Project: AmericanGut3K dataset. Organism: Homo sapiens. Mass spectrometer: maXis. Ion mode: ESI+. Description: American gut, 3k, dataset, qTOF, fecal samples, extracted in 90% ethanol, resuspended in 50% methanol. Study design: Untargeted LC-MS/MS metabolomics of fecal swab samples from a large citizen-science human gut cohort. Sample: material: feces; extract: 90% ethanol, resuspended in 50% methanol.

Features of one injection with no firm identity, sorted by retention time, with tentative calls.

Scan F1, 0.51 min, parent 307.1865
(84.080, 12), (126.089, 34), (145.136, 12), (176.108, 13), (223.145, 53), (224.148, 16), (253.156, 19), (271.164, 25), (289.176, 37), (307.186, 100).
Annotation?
Precursor loses H2O to 289.176, 2 H2O to 271.164. No formula scored well. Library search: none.

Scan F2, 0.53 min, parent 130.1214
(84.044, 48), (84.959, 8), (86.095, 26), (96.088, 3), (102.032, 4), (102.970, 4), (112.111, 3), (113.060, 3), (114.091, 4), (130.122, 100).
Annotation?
Fragments with one fitting formula: 114.091 C6H12NO+. No formula scored well. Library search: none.

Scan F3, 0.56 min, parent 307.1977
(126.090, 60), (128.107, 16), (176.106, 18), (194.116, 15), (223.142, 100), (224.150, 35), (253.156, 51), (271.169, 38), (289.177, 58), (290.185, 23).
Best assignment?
Fragments with one fitting formula: 128.107 C7H14NO+. No formula scored well. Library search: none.

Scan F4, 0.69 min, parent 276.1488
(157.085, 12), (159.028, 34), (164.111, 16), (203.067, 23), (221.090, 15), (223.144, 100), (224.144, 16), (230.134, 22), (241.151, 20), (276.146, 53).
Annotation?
No formula scored well. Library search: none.

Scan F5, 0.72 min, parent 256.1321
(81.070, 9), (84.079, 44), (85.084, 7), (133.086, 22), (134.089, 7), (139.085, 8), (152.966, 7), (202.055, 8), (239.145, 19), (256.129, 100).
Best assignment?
Fragments with one fitting formula: 133.086 C6H13O3+. No formula scored well. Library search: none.

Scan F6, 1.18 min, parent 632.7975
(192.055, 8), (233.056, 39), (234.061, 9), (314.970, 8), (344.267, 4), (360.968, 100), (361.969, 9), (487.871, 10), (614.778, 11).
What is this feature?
Reads as inorganic or metal-containing ion. Confidence 0.80.

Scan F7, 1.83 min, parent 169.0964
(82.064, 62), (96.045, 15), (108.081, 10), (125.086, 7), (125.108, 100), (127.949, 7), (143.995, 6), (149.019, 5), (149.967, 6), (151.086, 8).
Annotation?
Tentative composition C8H13N2O2+. Confidence 0.71.
Annotated peaks: 82.064 = C5H8N+ loss of C3H5NO2 | 96.045 = C5H6NO+ loss of C3H7NO | 108.081 = C7H10N+ loss of CH3NO2 | 125.108 = C7H13N2+ loss of CO2 | 151.086 = C8H11N2O+ loss of H2O

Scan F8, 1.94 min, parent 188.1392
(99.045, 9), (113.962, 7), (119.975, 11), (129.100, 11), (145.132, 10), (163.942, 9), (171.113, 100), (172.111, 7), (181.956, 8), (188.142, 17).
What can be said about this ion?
Ion C8H18N3O2+, likely [M+H]+ of C8H17N3O2; structure open. Confidence 0.73.
Annotated peaks: 171.113 = C8H15N2O2+ loss of NH3

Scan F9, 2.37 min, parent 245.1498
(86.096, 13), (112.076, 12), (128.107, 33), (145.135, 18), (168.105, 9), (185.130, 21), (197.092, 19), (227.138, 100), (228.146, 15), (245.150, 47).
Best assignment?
Ion C11H21N2O4+, likely [M+H]+ of C11H20N2O4; structure open. Confidence 0.80.
Annotated peaks: 86.096 = C5H12N+ | 112.076 = C6H10NO+ | 128.107 = C7H14NO+ | 197.092 = C9H13N2O3+ loss of C2H8O | 227.138 = C11H19N2O3+ loss of H2O | 245.150 = C11H21N2O4+ precursor
Candidates for C11H20N2O4 [M+H]+, with the chance of each: CC(=O)NCCCCCNC(=O)CCC(=O)O (in silico) 0.20 | not listed 0.80

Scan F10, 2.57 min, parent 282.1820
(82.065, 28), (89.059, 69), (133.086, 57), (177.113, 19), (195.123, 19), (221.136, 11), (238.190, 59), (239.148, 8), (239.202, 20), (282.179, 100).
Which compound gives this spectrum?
Fragments with one fitting formula: 133.086 C6H13O3+, 82.065 C5H8N+. No formula scored well. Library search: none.

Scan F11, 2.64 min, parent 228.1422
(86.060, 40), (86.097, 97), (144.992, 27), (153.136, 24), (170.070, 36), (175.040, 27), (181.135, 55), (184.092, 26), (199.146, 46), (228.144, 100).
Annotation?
Fragments with one fitting formula: 86.097 C5H12N+, 86.060 C4H8NO+. No formula scored well. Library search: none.

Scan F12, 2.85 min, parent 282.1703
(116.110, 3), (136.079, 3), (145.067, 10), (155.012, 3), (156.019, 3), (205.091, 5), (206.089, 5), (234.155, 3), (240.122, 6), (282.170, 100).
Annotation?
Tentative composition C15H24NO4+.

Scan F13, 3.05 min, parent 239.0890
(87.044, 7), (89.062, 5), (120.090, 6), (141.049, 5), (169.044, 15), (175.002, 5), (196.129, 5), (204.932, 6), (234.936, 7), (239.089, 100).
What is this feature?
Ion formula C10H16NaO5+; adduct and structure open. Another ion of the same compound would help confirm this.

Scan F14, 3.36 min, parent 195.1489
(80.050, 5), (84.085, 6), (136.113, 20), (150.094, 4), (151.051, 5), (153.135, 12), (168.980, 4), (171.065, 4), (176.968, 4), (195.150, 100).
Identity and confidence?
Tentative composition C11H19N2O+. The call may need more than this one scan.

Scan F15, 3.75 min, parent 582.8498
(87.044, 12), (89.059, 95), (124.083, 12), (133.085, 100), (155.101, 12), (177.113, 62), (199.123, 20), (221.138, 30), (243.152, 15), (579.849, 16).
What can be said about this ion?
Fragments with one fitting formula: 89.059 C4H9O2+, 87.044 C4H7O2+. No formula scored well. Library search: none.

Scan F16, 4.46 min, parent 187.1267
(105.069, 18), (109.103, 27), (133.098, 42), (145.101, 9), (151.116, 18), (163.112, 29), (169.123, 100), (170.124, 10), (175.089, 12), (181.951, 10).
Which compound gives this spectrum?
No formula scored well. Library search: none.

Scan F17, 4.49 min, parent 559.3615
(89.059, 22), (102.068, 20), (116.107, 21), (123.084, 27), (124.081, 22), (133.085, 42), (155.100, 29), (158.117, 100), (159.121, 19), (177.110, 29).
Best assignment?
Fragments with one fitting formula: 133.085 C6H13O3+, 116.107 C6H14NO+. No formula scored well. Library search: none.

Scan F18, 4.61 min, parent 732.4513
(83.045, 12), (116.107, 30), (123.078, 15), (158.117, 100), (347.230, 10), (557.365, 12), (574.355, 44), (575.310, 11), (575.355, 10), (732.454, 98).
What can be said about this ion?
Tentative composition C37H66NO13+. Confidence 0.56.
Annotated peaks: 116.107 = C6H14NO+ | 158.117 = C8H16NO2+ | 732.454 = C37H66NO13+ precursor

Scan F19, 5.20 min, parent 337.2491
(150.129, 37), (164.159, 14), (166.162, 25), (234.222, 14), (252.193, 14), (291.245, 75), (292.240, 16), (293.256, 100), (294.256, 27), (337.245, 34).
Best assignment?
No formula scored well. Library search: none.

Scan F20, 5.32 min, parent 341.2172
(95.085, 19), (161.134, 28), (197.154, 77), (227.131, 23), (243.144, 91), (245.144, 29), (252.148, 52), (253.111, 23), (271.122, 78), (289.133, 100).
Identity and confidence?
Fragments with one fitting formula: 95.085 C7H11+. No formula scored well. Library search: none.

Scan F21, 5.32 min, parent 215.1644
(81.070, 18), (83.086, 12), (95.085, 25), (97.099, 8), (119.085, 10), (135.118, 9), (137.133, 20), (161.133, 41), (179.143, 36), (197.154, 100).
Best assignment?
Ion C12H23O3+, likely [M+H]+ of C12H22O3; structure open. Confidence 0.99.
Annotated peaks: 81.070 = C6H9+ | 83.086 = C6H11+ | 95.085 = C7H11+ | 119.085 = C9H11+ loss of C3H12O3 | 135.118 = C10H15+ loss of C2H8O3 | 137.133 = C10H17+ loss of C2H6O3 | 161.133 = C12H17+ loss of 3 H2O | 179.143 = C12H19O+ loss of 2 H2O

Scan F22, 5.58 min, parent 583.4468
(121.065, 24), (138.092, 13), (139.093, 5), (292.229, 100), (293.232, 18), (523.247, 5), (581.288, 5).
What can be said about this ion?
Tentative composition C36H59N2O4+. Another ion of the same compound would help confirm this.

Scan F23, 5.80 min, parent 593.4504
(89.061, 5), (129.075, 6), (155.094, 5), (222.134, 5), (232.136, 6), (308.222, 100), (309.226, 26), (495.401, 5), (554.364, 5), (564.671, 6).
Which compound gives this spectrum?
[2M+Na]+ of C16H31NO3; a weak lead is 2-(decanoylamino)hexanoic acid, CCCCCCCCCC(=O)NC(CCCC)C(=O)O or something close to it. Class: Carboxylic acids and derivatives. Another ion of the same compound would help confirm this. Confidence 0.50.
Annotated peaks: 222.134 = C9H20NO5+ | 308.222 = C18H30NO3+ | 495.401 = C28H56NaO5+ loss of C4H6N2O

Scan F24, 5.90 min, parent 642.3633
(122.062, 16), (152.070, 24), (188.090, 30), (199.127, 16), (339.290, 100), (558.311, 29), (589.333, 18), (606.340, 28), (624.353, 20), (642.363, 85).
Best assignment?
Precursor loses H2O to 624.353, 2 H2O to 606.340. No formula scored well. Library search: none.

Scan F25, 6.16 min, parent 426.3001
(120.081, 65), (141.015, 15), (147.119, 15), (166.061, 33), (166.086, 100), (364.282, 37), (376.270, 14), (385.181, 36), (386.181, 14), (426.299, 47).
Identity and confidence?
Ion C27H40NO3+, likely [M+H]+ of C27H39NO3; structure open.

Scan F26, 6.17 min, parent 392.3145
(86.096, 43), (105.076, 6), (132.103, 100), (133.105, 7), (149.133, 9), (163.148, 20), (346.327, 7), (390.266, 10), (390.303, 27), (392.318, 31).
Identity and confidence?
Tentative composition C24H42NO3+. This scan alone may not settle the call.

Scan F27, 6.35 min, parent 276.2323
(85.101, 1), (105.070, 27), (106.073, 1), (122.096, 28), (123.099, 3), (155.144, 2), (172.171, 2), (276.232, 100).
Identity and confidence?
[M+H]+ of C18H29NO; best candidate, uncertain: phenylethylamide 275, CCCCCCCCCC(=O)NCCc1ccccc1. Class: Fatty Acyls. Confidence 0.59.
Annotated peaks: 85.101 = C6H13+ | 105.070 = C8H9+ | 122.096 = C8H12N+ | 155.144 = C10H19O+ | 276.232 = C18H30NO+ precursor
Candidates for C18H29NO [M+H]+, with the chance of each: phenylethylamide 275, CCCCCCCCCC(=O)NCCc1ccccc1 0.59 | not listed 0.41

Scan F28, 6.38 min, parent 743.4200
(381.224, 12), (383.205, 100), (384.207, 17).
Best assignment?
[2M+Na]+ of C18H32O7; best candidate, uncertain: Tributyl citrate, CCCCOC(=O)CC(O)(CC(=O)OCCCC)C(=O)OCCCC. Another ion of the same compound would help confirm this. Confidence 0.63.
Annotated peaks: 381.224 = C19H34NaO6+ | 383.205 = C18H32NaO7+

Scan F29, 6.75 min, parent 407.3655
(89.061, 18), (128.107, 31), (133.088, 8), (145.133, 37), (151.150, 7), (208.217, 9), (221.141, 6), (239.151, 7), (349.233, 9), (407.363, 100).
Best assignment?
Fragments with one fitting formula: 128.107 C7H14NO+. No formula scored well. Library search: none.

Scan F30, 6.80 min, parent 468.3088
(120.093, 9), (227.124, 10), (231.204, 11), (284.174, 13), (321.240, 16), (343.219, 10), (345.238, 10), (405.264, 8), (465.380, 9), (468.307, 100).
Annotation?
Tentative composition C27H43NNaO4+. Another ion of the same compound would help confirm this.

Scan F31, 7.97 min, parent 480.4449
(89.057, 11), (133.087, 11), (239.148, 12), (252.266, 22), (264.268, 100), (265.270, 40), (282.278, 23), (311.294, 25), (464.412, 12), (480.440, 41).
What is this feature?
No formula scored well. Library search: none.

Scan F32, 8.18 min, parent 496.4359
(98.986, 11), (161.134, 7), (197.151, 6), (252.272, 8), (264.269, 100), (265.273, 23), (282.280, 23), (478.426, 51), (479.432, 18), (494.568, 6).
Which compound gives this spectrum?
Tentative composition C30H58NO4+. Another ion of the same compound would help confirm this. Confidence 0.74.
Annotated peaks: 264.269 = C18H34N+ | 282.280 = C18H36NO+ | 478.426 = C30H56NO3+ loss of H2O

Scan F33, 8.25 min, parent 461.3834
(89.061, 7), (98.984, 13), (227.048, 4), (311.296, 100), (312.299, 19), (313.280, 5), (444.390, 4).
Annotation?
Ion formula C26H53O6+; adduct and structure open. This scan alone may not settle the call.
